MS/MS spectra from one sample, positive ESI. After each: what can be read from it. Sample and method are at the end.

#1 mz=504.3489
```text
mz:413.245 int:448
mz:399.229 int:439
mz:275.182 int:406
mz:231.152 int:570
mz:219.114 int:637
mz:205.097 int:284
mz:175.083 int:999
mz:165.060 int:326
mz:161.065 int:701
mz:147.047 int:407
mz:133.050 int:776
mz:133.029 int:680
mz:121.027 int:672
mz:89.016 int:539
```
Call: No confident match or formula. RT = 3.0 min

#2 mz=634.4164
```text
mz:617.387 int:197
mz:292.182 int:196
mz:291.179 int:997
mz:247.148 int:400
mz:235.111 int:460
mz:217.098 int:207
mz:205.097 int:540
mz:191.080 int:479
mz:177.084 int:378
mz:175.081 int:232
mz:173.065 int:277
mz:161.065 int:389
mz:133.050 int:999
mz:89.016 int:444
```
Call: Losses from the precursor: NH3 to 617.387. RT = 3.2 min

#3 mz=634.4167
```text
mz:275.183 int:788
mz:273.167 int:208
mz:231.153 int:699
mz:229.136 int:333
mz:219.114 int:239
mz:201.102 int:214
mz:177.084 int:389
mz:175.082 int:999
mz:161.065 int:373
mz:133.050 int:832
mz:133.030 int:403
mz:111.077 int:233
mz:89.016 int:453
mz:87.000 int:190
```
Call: No confident match or formula. RT = 3.3 min

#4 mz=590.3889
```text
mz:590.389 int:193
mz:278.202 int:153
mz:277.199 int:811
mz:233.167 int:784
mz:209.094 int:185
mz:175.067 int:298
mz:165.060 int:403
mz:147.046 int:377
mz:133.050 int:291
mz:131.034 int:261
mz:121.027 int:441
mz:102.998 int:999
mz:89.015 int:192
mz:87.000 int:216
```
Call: Small ions: 131.034 C5H7O4+. RT = 3.5 min

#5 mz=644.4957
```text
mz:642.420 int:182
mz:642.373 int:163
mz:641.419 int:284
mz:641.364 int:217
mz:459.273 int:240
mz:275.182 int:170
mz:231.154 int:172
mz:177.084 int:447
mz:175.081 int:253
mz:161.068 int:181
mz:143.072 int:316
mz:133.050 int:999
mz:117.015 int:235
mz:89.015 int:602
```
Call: Unknown. RT = 3.6 min

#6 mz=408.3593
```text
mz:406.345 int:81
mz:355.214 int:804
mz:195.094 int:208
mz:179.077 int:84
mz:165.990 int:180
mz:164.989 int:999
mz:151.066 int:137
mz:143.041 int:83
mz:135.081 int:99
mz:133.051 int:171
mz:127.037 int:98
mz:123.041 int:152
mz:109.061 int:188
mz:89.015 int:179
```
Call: Unassigned. RT = 4.0 min

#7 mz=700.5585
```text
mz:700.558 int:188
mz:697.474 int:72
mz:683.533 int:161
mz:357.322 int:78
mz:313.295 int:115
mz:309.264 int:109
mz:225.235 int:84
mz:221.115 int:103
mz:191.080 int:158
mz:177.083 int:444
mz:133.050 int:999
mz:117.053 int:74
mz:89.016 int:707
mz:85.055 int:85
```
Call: Ion formula probably C36H78NO11+. This spectrum alone may not be enough to confirm it. RT = 4.2 min

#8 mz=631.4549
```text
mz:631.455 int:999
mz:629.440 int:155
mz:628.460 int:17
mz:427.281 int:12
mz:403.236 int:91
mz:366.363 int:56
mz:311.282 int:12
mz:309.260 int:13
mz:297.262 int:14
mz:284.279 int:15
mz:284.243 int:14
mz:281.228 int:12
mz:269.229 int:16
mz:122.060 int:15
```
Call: Small ions: 122.060 C7H8NO+. RT = 4.7 min

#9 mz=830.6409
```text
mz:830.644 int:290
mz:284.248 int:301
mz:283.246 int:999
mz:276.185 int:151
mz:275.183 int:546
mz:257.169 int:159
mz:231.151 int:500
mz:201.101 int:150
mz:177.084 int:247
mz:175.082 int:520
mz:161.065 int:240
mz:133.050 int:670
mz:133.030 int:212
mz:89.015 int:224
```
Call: Not annotated. RT = 5.1 min

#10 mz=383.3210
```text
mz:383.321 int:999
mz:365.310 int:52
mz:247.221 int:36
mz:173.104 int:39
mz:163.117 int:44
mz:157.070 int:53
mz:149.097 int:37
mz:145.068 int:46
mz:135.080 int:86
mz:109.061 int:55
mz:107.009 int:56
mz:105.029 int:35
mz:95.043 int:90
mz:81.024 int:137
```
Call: Losses from the precursor: H2O to 365.310. Small ions: 135.080 C9H11O+. RT = 5.2 min

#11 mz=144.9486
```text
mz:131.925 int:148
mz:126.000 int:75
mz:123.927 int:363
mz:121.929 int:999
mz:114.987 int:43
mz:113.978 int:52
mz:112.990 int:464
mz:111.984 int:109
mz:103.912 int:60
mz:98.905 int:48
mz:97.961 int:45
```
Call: Likely inorganic or metal-containing ion. Estimated probability 0.80. RT = 5.3 min

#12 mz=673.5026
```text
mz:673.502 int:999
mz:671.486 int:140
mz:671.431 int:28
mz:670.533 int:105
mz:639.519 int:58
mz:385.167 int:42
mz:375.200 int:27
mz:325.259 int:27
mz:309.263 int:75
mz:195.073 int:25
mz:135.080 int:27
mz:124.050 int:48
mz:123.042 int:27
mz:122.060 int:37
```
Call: Small ions: 135.080 C9H11O+, 124.050 C5H6N3O+, 122.060 C7H8NO+. RT = 5.5 min

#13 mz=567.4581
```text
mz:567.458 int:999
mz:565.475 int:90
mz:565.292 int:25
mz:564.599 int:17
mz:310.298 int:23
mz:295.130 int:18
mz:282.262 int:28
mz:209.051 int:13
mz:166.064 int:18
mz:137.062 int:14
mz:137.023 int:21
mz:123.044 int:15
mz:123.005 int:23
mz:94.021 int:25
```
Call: Small ions: 137.023 C7H5O3+, 123.044 C7H7O2+. RT = 5.7 min

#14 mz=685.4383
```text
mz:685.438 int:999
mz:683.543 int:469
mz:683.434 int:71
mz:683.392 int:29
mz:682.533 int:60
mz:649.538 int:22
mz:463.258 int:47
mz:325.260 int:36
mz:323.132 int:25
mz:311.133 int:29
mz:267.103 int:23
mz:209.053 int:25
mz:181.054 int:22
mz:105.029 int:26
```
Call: Ion formula probably C42H63NaO4P+. This ion alone may not settle the call. RT = 6.1 min

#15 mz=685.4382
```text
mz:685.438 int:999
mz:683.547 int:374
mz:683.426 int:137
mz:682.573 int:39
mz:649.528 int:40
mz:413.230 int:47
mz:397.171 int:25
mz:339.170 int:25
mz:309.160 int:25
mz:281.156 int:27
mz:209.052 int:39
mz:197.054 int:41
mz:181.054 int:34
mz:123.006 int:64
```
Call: Ion formula probably C42H63NaO4P+. This ion alone may not settle the call. RT = 6.2 min

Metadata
Species: Pseudo-nitzschia multistriata
Mass spectrometer: impact HD
Preparation in this study: Cells dried and extracted with methanol; supernatants extracted by C18 solid phase extraction and eluted with methanol. UPLC Kinetex C18 column, Bruker Maxis Impact Q-TOF, ESI positive mode.
Sample metadata: extract: methanol; C18 solid phase extraction; material: culture supernatant (exometabolome)
Study: Pseudo-nitzschia multistriata
